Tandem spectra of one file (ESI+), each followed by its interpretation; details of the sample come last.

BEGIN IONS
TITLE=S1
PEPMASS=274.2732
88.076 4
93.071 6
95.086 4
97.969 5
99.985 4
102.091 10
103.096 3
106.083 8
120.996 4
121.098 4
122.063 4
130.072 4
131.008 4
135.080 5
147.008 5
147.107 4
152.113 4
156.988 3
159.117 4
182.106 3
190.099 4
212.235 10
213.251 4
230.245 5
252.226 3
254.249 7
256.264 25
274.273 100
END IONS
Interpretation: Tentative composition C16H36NO2+. Retention 14.0 min.

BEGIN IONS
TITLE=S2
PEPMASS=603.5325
113.096 4
121.102 7 C9H13+
123.115 4 C9H15+
135.114 4
153.124 8
167.140 5
191.177 4
205.189 4
239.133 4
265.252 10 C18H33O+
266.247 6
283.264 14 C18H35O2+
301.140 49
302.145 7
303.149 7
320.164 4
321.240 5 C20H33O3+
323.222 7 C19H31O4+
325.213 13
327.229 100 C22H31O2+
328.237 11
342.164 5
343.048 5
345.205 5
377.145 4
415.089 4
476.990 4
603.534 18 C39H71O4+ (precursor)
END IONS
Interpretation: Tentative composition C39H71O4+. Retention 14.6 min.

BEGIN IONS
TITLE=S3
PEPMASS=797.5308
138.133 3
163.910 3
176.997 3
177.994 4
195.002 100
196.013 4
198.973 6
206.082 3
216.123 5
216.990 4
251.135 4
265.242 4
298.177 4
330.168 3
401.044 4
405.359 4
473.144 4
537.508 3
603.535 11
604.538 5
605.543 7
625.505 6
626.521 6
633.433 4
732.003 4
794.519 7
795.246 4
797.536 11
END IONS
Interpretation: Ion C42H79NaO10P+, likely [M+Na]+ of C42H79O10P; structure open. Likely class: Glycerophospholipids. Retention 14.4 min.

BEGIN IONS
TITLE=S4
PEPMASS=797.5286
109.108 3
124.123 3
135.117 3
137.123 3
176.994 6
195.002 100
196.005 9
197.011 4
198.016 3
198.975 4
201.082 3
233.009 3
247.245 3
256.952 4
265.248 6 C16H34NaO+
354.089 3
479.303 3
515.264 5
516.282 4
603.533 11
604.541 11
604.617 3
605.540 3
625.520 7
626.528 4
650.673 3
795.477 3
797.530 16 C42H79NaO10P+ (precursor)
END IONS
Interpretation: Ion C42H79NaO10P+, likely [M+Na]+ of C42H79O10P; structure open. Likely class: Glycerophospholipids. Retention 10.6 min.

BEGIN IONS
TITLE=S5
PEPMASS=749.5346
97.097 8
99.078 10
107.081 9
109.097 10
127.075 8 C7H11O2+
135.110 8
141.135 7
151.014 10 C4H8O4P+
227.871 8
259.133 8
265.249 24
284.817 8
312.989 7
313.266 18
321.290 8
339.287 13 C21H39O3+
362.827 8
365.194 8
370.256 8
486.883 9
507.433 8
525.311 11
577.517 100
577.591 11
578.522 28
579.523 22
633.373 7
644.003 8
END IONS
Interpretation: Ion C40H78O10P+, likely [M+H]+ of C40H77O10P; structure open. Likely class: Glycerophospholipids. Retention 11.6 min.

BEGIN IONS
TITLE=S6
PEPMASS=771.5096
97.101 6 C7H13+
109.100 7
111.123 6
129.009 5
134.086 6
135.115 6
184.072 5
189.995 5
193.049 6
195.003 100
195.045 5 C13H7O2+
214.120 5
235.129 5 C12H20NaO3+
239.233 10
247.245 10
265.251 7
301.146 6
339.194 5
339.289 9
454.242 5
485.117 5
489.260 6
577.517 14
578.517 6
599.486 9
600.505 11
603.526 54
771.514 9 C40H77NaO10P+ (precursor)
END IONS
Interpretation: Ion C40H77NaO10P+, likely [M+Na]+ of C40H77O10P; structure open. Likely class: Glycerophospholipids. Retention 14.5 min.

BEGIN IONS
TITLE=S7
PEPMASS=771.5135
107.091 8
135.115 8
137.132 8 C10H17+
149.144 10
157.158 7 C10H21O+
174.032 10
187.094 9 C7H16NaO4+
191.170 7
195.002 100 C3H9NaO6P+
205.190 7
265.253 11
339.295 11
355.197 8
364.962 7
394.010 12
475.203 7 C20H37NaO9P+
488.226 7
515.263 7
523.508 8 C34H67O3+
564.022 7
576.482 8
577.518 12
578.527 10
579.205 7
603.535 42
639.400 8 C33H61NaO8P+
710.893 9
771.522 21 C40H77NaO10P+ (precursor)
END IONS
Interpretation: Ion C40H77NaO10P+, likely [M+Na]+ of C40H77O10P; structure open. Likely class: Glycerophospholipids. Retention 14.4 min.

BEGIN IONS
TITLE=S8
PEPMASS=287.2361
105.070 10 C8H9+
107.085 11 C8H11+
109.099 12
117.069 9 C9H9+
129.071 17 C10H9+
131.084 10 C10H11+
133.100 14 C10H13+
143.084 13 C11H11+
145.103 10 C11H13+
147.116 20 C11H15+
149.093 11
149.132 9 C11H17+
156.093 16
157.099 16
159.118 19 C12H15+
163.113 9 C11H15O+
171.117 11 C13H15+
173.098 9 C12H13O+
173.133 12 C13H17+
175.147 12 C13H19+
185.131 14 C14H17+
189.130 9 C13H17O+ loss of C7H14
199.146 9 C15H19+ loss of C5H12O
213.161 15
227.177 15 C17H23+ loss of C3H8O
269.224 12 C20H29+ loss of H2O
285.220 40
287.236 100 C20H31O+ (precursor)
END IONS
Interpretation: The ion is C20H31O+. Retention 14.9 min.

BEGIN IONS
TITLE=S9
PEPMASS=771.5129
95.086 14 C7H11+
97.109 8
109.101 8
125.031 7
135.114 7
155.011 7
165.157 7
174.943 7 C4O6P+
195.003 100 C3H9NaO6P+
196.013 10
206.873 9
244.076 7
247.237 7
329.248 7
339.277 11
339.325 8 C22H43O2+
476.922 7
500.980 7
510.376 7
543.345 8
577.513 18
578.537 16
579.520 8
602.362 7
603.534 25
604.533 11
638.236 7
771.514 16 C40H77NaO10P+ (precursor)
END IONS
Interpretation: Ion C40H77NaO10P+, likely [M+Na]+ of C40H77O10P; structure open. Likely class: Glycerophospholipids. Retention 11.5 min.

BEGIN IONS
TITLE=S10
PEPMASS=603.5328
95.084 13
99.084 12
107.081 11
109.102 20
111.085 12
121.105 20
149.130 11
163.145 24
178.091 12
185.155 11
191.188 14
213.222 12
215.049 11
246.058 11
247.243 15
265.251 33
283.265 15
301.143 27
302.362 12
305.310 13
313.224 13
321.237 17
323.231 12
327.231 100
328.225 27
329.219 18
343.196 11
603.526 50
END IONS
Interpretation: Ion C39H71O4+, likely [M+H-H2O]+ of C39H72O5; structure open. Retention 14.7 min.

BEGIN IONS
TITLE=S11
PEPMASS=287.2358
95.083 10
109.098 16
119.085 9 C9H11+
121.100 9 C9H13+
123.081 10 C8H11O+
123.116 17 C9H15+
131.085 10 C10H11+
133.101 12 C10H13+
135.117 12 C10H15+
145.102 20 C11H13+
147.119 19
157.095 11
159.080 10 C11H11O+
159.118 17 C12H15+
161.094 33 C11H13O+
161.132 12 C12H17+
171.116 10 C13H15+
177.130 9
183.116 9
185.133 10 C14H17+
187.111 9 C13H15O+
203.142 11 C14H19O+ loss of C6H12
213.162 16 C16H21+ loss of C4H10O
217.158 10 C15H21O+ loss of C5H10
259.200 14
269.227 9 C20H29+ loss of H2O
285.218 55
287.236 100 C20H31O+ (precursor)
END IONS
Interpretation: The ion is C20H31O+. Retention 10.9 min.

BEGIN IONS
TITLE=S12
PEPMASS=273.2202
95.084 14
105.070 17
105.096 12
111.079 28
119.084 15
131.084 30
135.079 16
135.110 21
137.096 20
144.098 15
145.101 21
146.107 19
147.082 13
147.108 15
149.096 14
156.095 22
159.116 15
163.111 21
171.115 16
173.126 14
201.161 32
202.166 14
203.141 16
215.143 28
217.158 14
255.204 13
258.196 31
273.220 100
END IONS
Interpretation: The ion is C19H29O+. This scan alone may not settle the call. Retention 11.0 min.

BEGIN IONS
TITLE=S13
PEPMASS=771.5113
95.086 6 C7H11+
97.099 5
102.076 8
109.100 7
121.099 8
135.119 7
149.127 6
153.036 6
154.051 4
195.003 100 C3H9NaO6P+
196.011 5
214.140 5
239.225 5
247.236 8
256.834 5
265.250 27
295.232 5
319.212 5 C16H31O6+
339.289 16
415.227 5
577.516 16
578.512 11
579.535 6
599.495 7
603.533 53
604.502 5
604.542 9
771.501 16
END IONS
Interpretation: Ion C40H77NaO10P+, likely [M+Na]+ of C40H77O10P; structure open. Likely class: Glycerophospholipids. Retention 10.5 min.

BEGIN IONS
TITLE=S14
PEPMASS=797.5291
135.117 4
140.116 5
149.130 4
175.125 5
176.994 7
195.002 100 C3H9NaO6P+
196.005 4
216.983 4
239.246 4
244.207 4
265.254 10 C18H33O+
340.278 4
341.361 5
404.027 4
437.201 5
441.223 4
516.287 5
549.124 4
576.257 4
603.532 16
604.532 11
605.526 5
625.517 10
626.533 4
643.715 4
793.468 4
794.506 5
797.531 17 C42H79NaO10P+ (precursor)
END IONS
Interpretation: Ion C42H79NaO10P+, likely [M+Na]+ of C42H79O10P; structure open. Likely class: Glycerophospholipids. Retention 10.5 min.

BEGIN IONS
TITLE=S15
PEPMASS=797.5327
195.002 100 C3H9NaO6P+
196.007 10
197.016 10
227.052 10
245.183 10
247.232 8
247.867 9
265.190 10
270.153 9
295.922 8
303.999 9
328.235 11
333.071 9
345.017 8
375.214 8
396.832 10
401.737 10
401.852 8
454.183 10
467.775 8
560.393 9
589.232 9
603.527 11
604.536 20
605.552 9
625.526 12
793.500 10
797.526 15 C42H79NaO10P+ (precursor)
END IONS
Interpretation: Tentative composition C42H79NaO10P+. Retention 14.3 min.

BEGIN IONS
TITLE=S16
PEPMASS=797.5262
123.115 2
176.994 6
195.002 100 C3H9NaO6P+
196.004 6
265.254 5 C18H33O+
312.138 2
577.517 2
603.536 18
604.536 7
605.533 3
625.520 6
626.504 3
794.504 2
797.526 13 C42H79NaO10P+ (precursor)
END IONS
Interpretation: Tentative composition C42H79NaO10P+. Retention 11.1 min.

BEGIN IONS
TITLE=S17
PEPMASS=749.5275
95.084 5 C7H11+
109.099 6 C8H13+
111.115 8 C8H15+
121.100 7 C9H13+
135.117 5 C10H15+
137.133 6 C10H17+
152.157 4
179.079 5
235.815 6
239.239 18 C16H31O+
240.236 4
247.241 6 C18H31+
265.253 14 C18H33O+
313.274 8 C19H37O3+
314.276 7
340.309 5
360.219 4
381.081 5
394.203 4
442.223 5
466.259 5
516.875 4
533.281 5
577.519 100 C37H69O4+
578.523 44
579.512 23 C33H72O5P+
581.547 4
582.895 4
END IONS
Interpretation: Tentative composition C40H78O10P+. Retention 10.4 min.

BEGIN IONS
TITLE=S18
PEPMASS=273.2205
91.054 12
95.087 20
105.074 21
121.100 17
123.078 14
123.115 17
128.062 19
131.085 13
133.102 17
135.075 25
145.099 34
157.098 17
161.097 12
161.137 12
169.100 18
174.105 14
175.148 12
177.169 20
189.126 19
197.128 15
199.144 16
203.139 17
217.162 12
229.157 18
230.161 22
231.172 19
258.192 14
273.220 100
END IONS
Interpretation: The ion is C19H29O+. This scan alone may not settle the call. Much of the strong signal is not assigned to this ion. Retention 14.8 min.

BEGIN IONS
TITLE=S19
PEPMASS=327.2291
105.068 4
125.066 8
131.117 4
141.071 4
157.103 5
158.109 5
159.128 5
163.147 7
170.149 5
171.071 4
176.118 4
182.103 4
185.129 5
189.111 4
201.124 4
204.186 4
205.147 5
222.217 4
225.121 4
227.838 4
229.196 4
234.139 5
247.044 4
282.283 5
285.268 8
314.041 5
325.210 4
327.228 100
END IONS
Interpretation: The ion is C20H32NaO2+. This ion alone may not settle the call. Retention 14.6 min.

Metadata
Instrument: maXis
Study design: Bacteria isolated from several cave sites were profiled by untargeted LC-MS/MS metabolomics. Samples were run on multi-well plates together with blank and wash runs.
Run type: blank
Title: Cave Bacteria Metabolic Profiling
Repository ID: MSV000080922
